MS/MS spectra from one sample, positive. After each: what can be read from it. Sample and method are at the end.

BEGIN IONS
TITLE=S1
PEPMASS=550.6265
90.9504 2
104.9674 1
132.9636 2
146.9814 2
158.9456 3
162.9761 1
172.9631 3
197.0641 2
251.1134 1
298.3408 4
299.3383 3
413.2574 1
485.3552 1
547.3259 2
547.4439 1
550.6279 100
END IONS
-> Reads as inorganic or metal-containing ion. A better scan would help confirm this. (p = 0.78). It comes off at 8.3 min.

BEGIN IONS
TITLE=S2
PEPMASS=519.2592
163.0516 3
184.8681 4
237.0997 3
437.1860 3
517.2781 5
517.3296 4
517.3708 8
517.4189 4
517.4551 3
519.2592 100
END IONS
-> Best ion formula, uncertain: C27H34F3N4O3+. A better scan would help confirm this. It comes off at 7.5 min.

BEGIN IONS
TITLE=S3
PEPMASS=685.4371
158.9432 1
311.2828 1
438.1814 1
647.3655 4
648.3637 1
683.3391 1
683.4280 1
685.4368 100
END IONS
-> Ion formula C42H63NaO4P+; adduct and structure open. This ion alone may not settle the call. It comes off at 7.8 min.

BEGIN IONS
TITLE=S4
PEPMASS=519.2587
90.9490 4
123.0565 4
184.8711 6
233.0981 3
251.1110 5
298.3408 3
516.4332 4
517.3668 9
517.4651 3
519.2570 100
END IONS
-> Best ion formula, uncertain: C27H34F3N4O3+. A better scan would help confirm this. It comes off at 7.5 min.

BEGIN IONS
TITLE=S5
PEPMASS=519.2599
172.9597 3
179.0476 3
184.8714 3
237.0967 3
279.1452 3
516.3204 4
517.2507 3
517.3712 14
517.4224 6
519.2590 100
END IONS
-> Best ion formula, uncertain: C27H34F3N4O3+. A better scan would help confirm this. It comes off at 7.6 min.

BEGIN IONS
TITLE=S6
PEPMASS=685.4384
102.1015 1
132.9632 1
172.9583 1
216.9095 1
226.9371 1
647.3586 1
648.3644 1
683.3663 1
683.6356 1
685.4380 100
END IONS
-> Ion formula C42H63NaO4P+; adduct and structure open. This ion alone may not settle the call. It comes off at 7.9 min.

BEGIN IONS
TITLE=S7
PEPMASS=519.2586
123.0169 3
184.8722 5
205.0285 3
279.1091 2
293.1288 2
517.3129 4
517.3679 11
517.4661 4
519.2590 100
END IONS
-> Best ion formula, uncertain: C27H34F3N4O3+. A better scan would help confirm this. It comes off at 7.7 min.

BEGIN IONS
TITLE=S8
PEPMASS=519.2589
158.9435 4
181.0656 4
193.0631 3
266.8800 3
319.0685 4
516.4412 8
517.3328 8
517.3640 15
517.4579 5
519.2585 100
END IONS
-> Best ion formula, uncertain: C27H34F3N4O3+. A better scan would help confirm this. It comes off at 7.5 min.

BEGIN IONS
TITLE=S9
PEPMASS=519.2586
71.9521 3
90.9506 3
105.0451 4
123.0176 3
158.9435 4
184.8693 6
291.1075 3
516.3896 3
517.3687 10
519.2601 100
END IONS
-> Best ion formula, uncertain: C27H34F3N4O3+. A better scan would help confirm this. It comes off at 7.6 min.

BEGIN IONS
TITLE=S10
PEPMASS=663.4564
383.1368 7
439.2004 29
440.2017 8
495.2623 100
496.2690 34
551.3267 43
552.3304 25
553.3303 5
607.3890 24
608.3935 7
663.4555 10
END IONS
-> Ion formula C42H64O4P+; adduct and structure open. A better scan would help confirm this. It comes off at 8.4 min.

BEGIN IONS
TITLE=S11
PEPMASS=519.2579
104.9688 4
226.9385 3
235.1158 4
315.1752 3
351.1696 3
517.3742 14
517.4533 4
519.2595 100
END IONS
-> Best ion formula, uncertain: C27H34F3N4O3+. A better scan would help confirm this. It comes off at 7.7 min.

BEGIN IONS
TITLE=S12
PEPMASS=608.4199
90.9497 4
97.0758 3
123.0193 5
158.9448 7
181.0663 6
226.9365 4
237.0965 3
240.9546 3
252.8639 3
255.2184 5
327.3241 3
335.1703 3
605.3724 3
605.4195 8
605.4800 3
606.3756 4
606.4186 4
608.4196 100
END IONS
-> Best ion formula, uncertain: C31H64NO6P2+. A better scan would help confirm this. It comes off at 7.8 min.

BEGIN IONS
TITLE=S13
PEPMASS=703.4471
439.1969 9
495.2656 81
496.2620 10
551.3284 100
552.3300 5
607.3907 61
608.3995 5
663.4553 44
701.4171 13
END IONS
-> Best ion formula, uncertain: C42H65NaO5P+. (p = 0.87). It comes off at 8.4 min.

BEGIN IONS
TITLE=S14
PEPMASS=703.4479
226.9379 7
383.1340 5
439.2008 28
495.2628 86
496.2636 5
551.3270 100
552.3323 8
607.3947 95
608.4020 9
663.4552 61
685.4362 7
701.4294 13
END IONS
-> Best ion formula, uncertain: C42H65NaO5P+. (p = 0.87). It comes off at 8.5 min.

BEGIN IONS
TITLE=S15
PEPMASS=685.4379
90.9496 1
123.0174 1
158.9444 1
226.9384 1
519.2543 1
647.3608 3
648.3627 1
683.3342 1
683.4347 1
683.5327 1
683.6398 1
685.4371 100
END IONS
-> Ion formula C42H63NaO4P+; adduct and structure open. This ion alone may not settle the call. It comes off at 7.8 min.

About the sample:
Organism or sample type: Bacillus sp.
Instrument: impact HD
Study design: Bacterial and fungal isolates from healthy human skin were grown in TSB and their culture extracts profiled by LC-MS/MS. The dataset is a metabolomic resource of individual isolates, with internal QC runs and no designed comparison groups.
Medium: TSB
Extract: SPE HLB, 100% MeOH elution
Setting: human skin isolate
Material: culture extract of skin isolate
Dataset: Human Skin Microbiome Isolates
Tags: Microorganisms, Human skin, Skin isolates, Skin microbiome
